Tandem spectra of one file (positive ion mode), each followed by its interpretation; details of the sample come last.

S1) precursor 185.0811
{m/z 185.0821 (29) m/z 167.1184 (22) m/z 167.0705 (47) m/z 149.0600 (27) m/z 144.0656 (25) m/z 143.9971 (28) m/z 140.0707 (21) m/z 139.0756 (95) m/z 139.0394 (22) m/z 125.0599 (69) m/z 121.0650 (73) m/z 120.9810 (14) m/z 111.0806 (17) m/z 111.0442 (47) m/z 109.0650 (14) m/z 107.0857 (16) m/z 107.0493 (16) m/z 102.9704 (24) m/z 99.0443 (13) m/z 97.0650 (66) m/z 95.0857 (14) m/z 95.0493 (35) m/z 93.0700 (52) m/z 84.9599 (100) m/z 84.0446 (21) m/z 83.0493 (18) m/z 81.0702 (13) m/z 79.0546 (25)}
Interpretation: Likely formula C9H12O4 ([M+H]+, ion C9H13O4+). Confidence 0.78. It comes off at 1.4 min.
Peak formulas, by exact mass: m/z 185.0821 C9H13O4+ (precursor); m/z 167.0705 C9H11O3+; m/z 149.0600 C9H9O2+; m/z 139.0756 C8H11O2+; m/z 139.0394 C7H7O3+; m/z 125.0599 C7H9O2+; m/z 121.0650 C8H9O+; m/z 111.0806 C7H11O+; m/z 111.0442 C6H7O2+; m/z 109.0650 C7H9O+; m/z 107.0857 C8H11+; m/z 107.0493 C7H7O+; m/z 99.0443 C5H7O2+; m/z 97.0650 C6H9O+; m/z 95.0857 C7H11+; m/z 95.0493 C6H7O+; m/z 93.0700 C7H9+; m/z 83.0493 C5H7O+; m/z 81.0702 C6H9+; m/z 79.0546 C6H7+

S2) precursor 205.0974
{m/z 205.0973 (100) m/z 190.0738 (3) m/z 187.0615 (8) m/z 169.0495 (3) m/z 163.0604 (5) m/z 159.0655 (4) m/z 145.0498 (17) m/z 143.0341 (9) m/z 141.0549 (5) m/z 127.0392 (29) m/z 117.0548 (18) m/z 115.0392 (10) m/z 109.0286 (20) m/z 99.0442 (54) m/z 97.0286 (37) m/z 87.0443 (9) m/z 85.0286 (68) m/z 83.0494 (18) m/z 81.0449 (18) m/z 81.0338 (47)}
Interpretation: Candidate ion formulas, none certain: C11H13N2O2+, score 0.93. Top candidate: [M+H]+ of C11H12N2O2. If C11H13N2O2+: fragment formulas: 109.0286 C6H5O2+, 99.0442 C5H7O2+, 97.0286 C5H5O2+, 87.0443 C4H7O2+, 85.0286 C4H5O2+, 83.0494 C5H7O+, 81.0449 C4H5N2+, 81.0338 C5H5O+. It comes off at 1.3 min.

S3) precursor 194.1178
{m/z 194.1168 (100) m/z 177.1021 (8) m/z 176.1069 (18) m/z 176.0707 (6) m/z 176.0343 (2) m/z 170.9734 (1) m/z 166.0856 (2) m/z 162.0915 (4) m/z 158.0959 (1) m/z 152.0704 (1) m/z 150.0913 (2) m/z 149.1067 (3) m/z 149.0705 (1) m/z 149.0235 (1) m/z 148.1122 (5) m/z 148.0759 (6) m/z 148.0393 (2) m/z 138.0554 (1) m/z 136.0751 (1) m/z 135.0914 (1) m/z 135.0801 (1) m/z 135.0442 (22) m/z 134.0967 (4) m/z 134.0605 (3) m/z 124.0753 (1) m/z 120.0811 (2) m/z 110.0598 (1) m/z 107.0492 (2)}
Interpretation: Likely formula C11H15NO2 ([M+H]+, ion C11H16NO2+). Confidence 0.74. It comes off at 1.3 min.
Peak formulas, by exact mass: m/z 194.1168 C11H16NO2+ (precursor); m/z 176.1069 C11H14NO+; m/z 166.0856 C9H12NO2+; m/z 162.0915 C10H12NO+; m/z 158.0959 C11H12N+; m/z 152.0704 C8H10NO2+; m/z 150.0913 C9H12NO+; m/z 148.1122 C10H14N+; m/z 148.0759 C9H10NO+; m/z 138.0554 C7H8NO2+; m/z 136.0751 C8H10NO+; m/z 135.0801 C9H11O+; m/z 135.0442 C8H7O2+; m/z 134.0967 C9H12N+; m/z 134.0605 C8H8NO+; m/z 124.0753 C7H10NO+; m/z 120.0811 C8H10N+; m/z 110.0598 C6H8NO+; m/z 107.0492 C7H7O+

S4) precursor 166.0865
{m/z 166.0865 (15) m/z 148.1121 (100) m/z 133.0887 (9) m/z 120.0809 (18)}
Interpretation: Likely formula C9H11NO2 ([M+H]+, ion C9H12NO2+). Much of the strong signal is not assigned to this ion. It comes off at 1.4 min.

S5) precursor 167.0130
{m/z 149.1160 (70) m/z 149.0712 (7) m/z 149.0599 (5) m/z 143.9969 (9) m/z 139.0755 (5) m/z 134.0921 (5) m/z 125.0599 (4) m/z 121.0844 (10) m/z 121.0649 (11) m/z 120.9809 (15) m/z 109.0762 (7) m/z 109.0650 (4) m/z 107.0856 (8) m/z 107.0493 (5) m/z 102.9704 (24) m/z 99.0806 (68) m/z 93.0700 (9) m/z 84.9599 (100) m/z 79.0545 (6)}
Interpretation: Probably not a sample metabolite as such: calcium adduct ion, CaC5H7N2O2+. A better scan would help confirm this. Confidence 0.82. It comes off at 1.3 min.

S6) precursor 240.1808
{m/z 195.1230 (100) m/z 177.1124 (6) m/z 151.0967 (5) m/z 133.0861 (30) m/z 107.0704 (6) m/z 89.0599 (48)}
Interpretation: Likely 3,6,9,12-Tetraoxatetradecan-1-ol, CCOCCOCCOCCOCCO (C10H22O5, [M+NH4]+). Class: Organooxygen compounds. Confidence 0.73. It comes off at 1.3 min.
Possible structures for C10H22O5 [M+NH4]+ (probability): 3,6,9,12-Tetraoxatetradecan-1-ol, CCOCCOCCOCCOCCO: 0.73; something else: 0.27
Peak formulas, by exact mass: m/z 195.1230 C8H19O5+; m/z 177.1124 C8H17O4+; m/z 151.0967 C6H15O4+; m/z 107.0704 C4H11O3+; m/z 89.0599 C4H9O2+

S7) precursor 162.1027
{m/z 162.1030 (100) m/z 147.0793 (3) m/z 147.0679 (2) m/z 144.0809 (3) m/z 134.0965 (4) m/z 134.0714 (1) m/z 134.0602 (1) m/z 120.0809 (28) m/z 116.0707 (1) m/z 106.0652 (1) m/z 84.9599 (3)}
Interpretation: Likely formula C9H11N3 ([M+H]+, ion C9H12N3+). Confidence 0.75. It comes off at 1.1 min.
Peak formulas, by exact mass: m/z 162.1030 C9H12N3+ (precursor); m/z 134.0714 C7H8N3+; m/z 120.0809 C8H10N+; m/z 106.0652 C7H8N+

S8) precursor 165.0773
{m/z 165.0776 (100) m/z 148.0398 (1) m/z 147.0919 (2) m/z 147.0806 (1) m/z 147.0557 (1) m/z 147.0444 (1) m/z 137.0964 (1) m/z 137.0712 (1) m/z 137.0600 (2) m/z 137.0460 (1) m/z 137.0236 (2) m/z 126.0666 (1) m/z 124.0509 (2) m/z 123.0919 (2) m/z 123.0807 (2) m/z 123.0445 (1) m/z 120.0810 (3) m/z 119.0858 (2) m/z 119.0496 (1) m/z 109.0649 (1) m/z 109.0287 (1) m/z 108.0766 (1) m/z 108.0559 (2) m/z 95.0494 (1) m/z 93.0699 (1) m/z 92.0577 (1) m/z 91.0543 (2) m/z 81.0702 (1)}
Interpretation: Losses from the precursor: C2H4 to 137.0460. Low-mass fragments fit 137.0712 C7H9N2O+, 137.0600 C8H9O2+, 137.0460 C5H5N4O+, 124.0509 C5H6N3O+, 123.0807 C8H11O+, 123.0445 C7H7O2+, 120.0810 C8H10N+, 119.0858 C9H11+, 109.0649 C7H9O+, 109.0287 C6H5O2+, 108.0559 C5H6N3+, 95.0494 C6H7O+, 93.0699 C7H9+, 91.0543 C7H7+. Often a marker: 120.0810 (phenylalanine immonium), 91.0543 (benzyl or tropylium); isomers are possible. It comes off at 1.3 min.

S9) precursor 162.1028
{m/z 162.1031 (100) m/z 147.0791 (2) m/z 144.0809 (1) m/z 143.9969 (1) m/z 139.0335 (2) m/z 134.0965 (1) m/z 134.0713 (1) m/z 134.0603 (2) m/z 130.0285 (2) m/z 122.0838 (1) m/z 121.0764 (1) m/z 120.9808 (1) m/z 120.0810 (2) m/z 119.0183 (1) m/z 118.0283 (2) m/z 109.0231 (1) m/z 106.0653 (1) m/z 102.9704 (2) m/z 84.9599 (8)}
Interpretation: The ion is C9H12N3+. A better scan would help confirm this. It comes off at 1.3 min.

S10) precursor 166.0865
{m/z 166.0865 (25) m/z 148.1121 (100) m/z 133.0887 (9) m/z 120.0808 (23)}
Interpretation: The ion is C9H12NO2+. Much of the strong signal is not assigned to this ion. It comes off at 1.3 min.

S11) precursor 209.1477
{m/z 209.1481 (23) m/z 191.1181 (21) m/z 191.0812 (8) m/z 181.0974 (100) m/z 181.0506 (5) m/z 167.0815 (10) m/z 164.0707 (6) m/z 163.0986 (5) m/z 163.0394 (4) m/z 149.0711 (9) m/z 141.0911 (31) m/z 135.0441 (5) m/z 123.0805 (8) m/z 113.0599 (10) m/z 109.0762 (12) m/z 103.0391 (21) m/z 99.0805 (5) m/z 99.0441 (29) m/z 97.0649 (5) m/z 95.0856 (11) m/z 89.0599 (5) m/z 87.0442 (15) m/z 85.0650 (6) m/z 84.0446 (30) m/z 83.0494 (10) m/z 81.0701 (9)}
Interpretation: Not annotated. It comes off at 1.2 min.

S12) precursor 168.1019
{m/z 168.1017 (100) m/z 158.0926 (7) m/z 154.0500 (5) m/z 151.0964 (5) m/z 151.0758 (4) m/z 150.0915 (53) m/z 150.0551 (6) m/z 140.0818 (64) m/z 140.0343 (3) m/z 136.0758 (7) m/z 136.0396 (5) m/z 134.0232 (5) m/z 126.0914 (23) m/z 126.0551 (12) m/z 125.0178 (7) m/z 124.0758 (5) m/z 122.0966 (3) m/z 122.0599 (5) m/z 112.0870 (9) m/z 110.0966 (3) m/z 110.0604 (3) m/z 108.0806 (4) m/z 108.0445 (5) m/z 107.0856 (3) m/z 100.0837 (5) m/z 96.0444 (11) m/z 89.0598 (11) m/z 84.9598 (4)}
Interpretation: The ion is C9H14NO2+. Confidence 0.98. It comes off at 1.2 min.
Peak formulas, by exact mass: m/z 168.1017 C9H14NO2+ (precursor); m/z 151.0758 C9H11O2+; m/z 150.0915 C9H12NO+; m/z 136.0758 C8H10NO+; m/z 126.0914 C7H12NO+; m/z 126.0551 C6H8NO2+; m/z 124.0758 C7H10NO+; m/z 122.0966 C8H12N+; m/z 122.0599 C7H8NO+; m/z 110.0966 C7H12N+; m/z 110.0604 C6H8NO+; m/z 108.0806 C7H10N+; m/z 108.0445 C6H6NO+; m/z 107.0856 C8H11+; m/z 96.0444 C5H6NO+

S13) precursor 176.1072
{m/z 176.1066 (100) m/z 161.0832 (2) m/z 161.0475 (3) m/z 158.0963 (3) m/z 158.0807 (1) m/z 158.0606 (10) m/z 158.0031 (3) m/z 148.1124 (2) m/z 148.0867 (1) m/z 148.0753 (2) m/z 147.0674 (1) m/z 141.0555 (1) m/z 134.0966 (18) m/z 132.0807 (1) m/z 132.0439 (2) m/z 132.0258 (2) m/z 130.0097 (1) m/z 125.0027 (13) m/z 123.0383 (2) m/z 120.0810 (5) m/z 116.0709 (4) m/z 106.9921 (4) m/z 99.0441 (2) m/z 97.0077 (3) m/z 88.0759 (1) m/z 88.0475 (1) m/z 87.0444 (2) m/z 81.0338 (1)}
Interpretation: The ion is C11H14NO+. It comes off at 1.4 min.

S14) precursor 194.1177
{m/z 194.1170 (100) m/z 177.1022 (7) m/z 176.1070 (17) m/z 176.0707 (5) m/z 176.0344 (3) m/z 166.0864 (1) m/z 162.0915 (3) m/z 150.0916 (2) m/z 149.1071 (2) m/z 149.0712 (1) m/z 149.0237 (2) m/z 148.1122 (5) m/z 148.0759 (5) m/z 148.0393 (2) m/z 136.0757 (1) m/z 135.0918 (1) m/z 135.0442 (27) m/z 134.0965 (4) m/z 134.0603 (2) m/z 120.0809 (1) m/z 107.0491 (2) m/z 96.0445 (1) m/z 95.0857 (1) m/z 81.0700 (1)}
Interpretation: The ion is C11H16NO2+. A better scan would help confirm this. Confidence 0.96. It comes off at 1.2 min.
Peak formulas, by exact mass: m/z 194.1170 C11H16NO2+ (precursor); m/z 176.1070 C11H14NO+; m/z 166.0864 C9H12NO2+; m/z 162.0915 C10H12NO+; m/z 150.0916 C9H12NO+; m/z 148.1122 C10H14N+; m/z 148.0759 C9H10NO+; m/z 136.0757 C8H10NO+; m/z 135.0442 C8H7O2+; m/z 134.0965 C9H12N+; m/z 134.0603 C8H8NO+; m/z 120.0809 C8H10N+; m/z 107.0491 C7H7O+; m/z 96.0445 C5H6NO+; m/z 95.0857 C7H11+; m/z 81.0700 C6H9+

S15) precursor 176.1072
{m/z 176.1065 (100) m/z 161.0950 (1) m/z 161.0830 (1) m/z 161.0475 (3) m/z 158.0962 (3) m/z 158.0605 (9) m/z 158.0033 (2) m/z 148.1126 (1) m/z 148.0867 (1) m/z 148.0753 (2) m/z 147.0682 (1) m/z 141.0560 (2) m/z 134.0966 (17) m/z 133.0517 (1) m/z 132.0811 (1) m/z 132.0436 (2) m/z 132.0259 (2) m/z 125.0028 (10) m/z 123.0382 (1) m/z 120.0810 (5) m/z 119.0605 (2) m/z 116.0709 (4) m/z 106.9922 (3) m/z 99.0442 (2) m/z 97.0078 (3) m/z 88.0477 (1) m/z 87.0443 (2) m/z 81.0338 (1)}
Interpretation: The ion is C11H14NO+. It comes off at 1.3 min.

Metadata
Source given for the study: environmental samples
Instrument: Q Exactive
Study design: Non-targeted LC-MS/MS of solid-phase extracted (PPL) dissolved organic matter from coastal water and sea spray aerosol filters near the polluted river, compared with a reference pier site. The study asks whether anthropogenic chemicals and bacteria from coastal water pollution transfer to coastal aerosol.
Run details: material: aerosol filter extract
Data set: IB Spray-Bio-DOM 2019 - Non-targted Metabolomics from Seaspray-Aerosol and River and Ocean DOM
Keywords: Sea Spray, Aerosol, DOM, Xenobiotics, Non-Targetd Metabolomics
